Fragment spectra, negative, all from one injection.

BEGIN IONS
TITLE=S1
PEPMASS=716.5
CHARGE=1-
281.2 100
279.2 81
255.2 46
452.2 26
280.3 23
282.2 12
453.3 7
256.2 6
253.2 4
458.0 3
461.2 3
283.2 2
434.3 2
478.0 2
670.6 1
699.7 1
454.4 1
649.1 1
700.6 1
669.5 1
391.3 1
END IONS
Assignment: Ion formula probably C39H75NO8P-. This spectrum alone may not be enough to confirm it. (p = 0.59). Retention time: 74.0 min. Collision energy 35.

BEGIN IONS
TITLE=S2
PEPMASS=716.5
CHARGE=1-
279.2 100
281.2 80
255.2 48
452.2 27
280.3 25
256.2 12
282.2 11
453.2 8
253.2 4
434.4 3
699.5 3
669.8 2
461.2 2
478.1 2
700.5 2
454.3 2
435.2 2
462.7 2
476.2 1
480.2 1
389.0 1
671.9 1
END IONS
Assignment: Ion formula probably C39H75NO8P-. This spectrum alone may not be enough to confirm it. (p = 0.55). Retention time: 75.2 min. Collision energy 35.

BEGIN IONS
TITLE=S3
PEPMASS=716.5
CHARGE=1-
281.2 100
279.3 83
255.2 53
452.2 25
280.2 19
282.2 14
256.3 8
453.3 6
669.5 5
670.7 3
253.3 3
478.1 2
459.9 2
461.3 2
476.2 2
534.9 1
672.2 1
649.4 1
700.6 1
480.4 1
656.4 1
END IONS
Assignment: Ion formula probably C39H75NO8P-. This spectrum alone may not be enough to confirm it. (p = 0.56). Retention time: 74.2 min. Collision energy 35.

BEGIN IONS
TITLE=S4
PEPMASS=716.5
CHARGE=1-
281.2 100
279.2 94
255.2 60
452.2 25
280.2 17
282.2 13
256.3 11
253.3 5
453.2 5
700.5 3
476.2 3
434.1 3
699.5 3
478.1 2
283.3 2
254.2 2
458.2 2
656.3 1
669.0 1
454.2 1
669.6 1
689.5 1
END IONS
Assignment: Ion formula probably C39H75NO8P-. This spectrum alone may not be enough to confirm it. (p = 0.60). Retention time: 74.7 min. Collision energy 35.

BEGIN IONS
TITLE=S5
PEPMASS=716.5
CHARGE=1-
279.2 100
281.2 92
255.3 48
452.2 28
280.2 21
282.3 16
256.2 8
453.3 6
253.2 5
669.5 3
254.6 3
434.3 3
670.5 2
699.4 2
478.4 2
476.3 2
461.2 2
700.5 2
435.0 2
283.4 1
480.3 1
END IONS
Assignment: Ion formula probably C39H75NO8P-. This spectrum alone may not be enough to confirm it. (p = 0.56). Retention time: 74.7 min. Collision energy 35.

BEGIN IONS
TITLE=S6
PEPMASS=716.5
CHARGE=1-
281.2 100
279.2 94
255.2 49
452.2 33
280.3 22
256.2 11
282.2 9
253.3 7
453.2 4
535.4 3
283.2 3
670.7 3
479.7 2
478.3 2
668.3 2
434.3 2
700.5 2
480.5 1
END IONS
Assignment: Ion formula probably C39H75NO8P-. This spectrum alone may not be enough to confirm it. (p = 0.52). Retention time: 73.9 min. Collision energy 35.

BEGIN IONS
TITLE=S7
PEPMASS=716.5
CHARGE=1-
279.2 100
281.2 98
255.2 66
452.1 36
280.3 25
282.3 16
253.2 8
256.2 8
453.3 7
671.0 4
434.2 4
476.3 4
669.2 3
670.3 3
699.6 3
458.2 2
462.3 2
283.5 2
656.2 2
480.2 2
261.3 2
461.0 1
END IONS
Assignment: Ion formula probably C39H75NO8P-. This spectrum alone may not be enough to confirm it. (p = 0.76). Retention time: 75.1 min. Collision energy 35.

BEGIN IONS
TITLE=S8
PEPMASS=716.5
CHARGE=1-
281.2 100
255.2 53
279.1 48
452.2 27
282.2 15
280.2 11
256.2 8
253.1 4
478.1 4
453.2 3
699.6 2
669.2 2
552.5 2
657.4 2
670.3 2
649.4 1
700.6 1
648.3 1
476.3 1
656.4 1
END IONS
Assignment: Ion formula probably C39H75NO8P-. This spectrum alone may not be enough to confirm it. Retention time: 72.5 min. Collision energy 35.

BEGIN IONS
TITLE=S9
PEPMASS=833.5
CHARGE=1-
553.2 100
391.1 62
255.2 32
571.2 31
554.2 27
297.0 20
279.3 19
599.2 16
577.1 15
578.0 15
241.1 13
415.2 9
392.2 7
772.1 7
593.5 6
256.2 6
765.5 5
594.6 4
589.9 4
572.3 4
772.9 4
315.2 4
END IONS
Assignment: Ion formula probably C43H78O13P-. This spectrum alone may not be enough to confirm it. Retention time: 73.1 min. Collision energy 35.

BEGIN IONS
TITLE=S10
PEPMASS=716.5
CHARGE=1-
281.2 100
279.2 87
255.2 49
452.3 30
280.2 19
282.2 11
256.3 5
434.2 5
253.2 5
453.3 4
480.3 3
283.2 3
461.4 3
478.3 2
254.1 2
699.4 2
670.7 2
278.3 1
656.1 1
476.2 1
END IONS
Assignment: Ion formula probably C39H75NO8P-. This spectrum alone may not be enough to confirm it. (p = 0.58). Retention time: 73.9 min. Collision energy 35.

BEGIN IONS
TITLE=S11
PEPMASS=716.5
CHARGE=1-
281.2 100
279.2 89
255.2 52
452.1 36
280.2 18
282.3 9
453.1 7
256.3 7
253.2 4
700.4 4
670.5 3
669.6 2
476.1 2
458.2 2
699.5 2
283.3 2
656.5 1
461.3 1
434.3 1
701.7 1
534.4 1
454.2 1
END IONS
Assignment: Ion formula probably C39H75NO8P-. This spectrum alone may not be enough to confirm it. (p = 0.54). Retention time: 74.1 min. Collision energy 35.

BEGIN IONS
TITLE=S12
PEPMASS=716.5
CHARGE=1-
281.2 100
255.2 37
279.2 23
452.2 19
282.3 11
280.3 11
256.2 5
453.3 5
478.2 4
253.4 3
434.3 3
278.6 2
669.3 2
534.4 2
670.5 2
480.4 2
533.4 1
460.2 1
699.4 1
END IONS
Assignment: Ion formula probably C39H75NO8P-. This spectrum alone may not be enough to confirm it. (p = 0.52). Retention time: 70.8 min. Collision energy 35.

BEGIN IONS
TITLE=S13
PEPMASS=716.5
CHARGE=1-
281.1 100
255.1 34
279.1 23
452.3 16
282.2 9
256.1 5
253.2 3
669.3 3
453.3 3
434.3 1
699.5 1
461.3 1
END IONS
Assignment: Ion formula probably C39H75NO8P-. This spectrum alone may not be enough to confirm it. Retention time: 70.6 min. Collision energy 35.

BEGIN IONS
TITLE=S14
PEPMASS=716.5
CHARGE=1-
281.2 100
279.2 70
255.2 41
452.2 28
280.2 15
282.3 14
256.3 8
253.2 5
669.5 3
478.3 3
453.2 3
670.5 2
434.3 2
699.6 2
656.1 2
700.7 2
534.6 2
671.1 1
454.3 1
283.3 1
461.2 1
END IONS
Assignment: Ion formula probably C39H75NO8P-. This spectrum alone may not be enough to confirm it. (p = 0.76). Retention time: 73.1 min. Collision energy 35.

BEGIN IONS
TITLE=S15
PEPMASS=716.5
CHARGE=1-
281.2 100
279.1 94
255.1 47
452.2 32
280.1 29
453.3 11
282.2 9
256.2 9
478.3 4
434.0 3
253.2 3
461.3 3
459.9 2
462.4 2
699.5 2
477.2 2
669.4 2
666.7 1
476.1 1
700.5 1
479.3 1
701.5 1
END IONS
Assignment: Ion formula probably C39H75NO8P-. This spectrum alone may not be enough to confirm it. (p = 0.71). Retention time: 74.5 min. Collision energy 35.

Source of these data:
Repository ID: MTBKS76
